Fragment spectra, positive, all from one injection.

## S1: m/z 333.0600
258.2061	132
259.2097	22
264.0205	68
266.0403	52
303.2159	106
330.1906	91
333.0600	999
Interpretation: Ion formula probably C16H13O8+. This scan alone may not settle the call.

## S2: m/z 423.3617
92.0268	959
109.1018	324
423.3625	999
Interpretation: The ion is C30H47O+. Another ion of the same compound would help confirm this.

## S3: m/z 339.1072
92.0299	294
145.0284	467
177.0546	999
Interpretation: The ion is C16H19O8+. Confidence 0.99.
Annotated peaks: 145.0284: C9H5O2+ loss of C7H14O6; 177.0546: C10H9O3+ loss of C6H10O5
Chance of each structure for C16H20O9 [M+H-H2O]+: 0.07 Feruloyl Hexoside, COc1cc(C=CC(=O)OC2OC(CO)C(O)C(O)C2O)ccc1O; 0.03 HY-N2723, COc1cc(C=CC(=O)OCC2OC(O)C(O)C(O)C2O)ccc1O; 0.90 other

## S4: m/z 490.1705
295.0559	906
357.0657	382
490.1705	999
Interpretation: The ion is C24H28NO10+. This scan alone may not settle the call.

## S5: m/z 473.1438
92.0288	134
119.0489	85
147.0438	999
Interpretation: [M+H]+ of C24H24O10; a weak lead is O=C(C=Cc1ccc(O)cc1)OCC1OC(OC(=O)C=Cc2ccc(O)cc2)C(O)C(O)C1O or something close to it. Confidence 0.54.
Annotated peaks: 119.0489: C8H7O+; 147.0438: C9H7O2+

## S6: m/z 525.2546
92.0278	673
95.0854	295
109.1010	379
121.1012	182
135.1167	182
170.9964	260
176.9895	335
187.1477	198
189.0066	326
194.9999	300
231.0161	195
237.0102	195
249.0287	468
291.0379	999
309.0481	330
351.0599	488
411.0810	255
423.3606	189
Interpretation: Fragments with one fitting formula: 135.1167 C10H15+, 121.1012 C9H13+, 109.1010 C8H13+, 95.0854 C7H11+.

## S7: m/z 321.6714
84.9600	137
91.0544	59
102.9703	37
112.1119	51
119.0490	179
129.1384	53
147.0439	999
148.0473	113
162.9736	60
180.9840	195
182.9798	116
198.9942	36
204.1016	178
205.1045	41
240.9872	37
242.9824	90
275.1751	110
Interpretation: Fragments with one fitting formula: 112.1119 C7H14N+, 91.0544 C7H7+.

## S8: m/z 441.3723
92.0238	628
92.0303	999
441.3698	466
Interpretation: The ion is C30H49O2+. This scan alone may not settle the call. Much of the strong signal is not assigned to this ion.
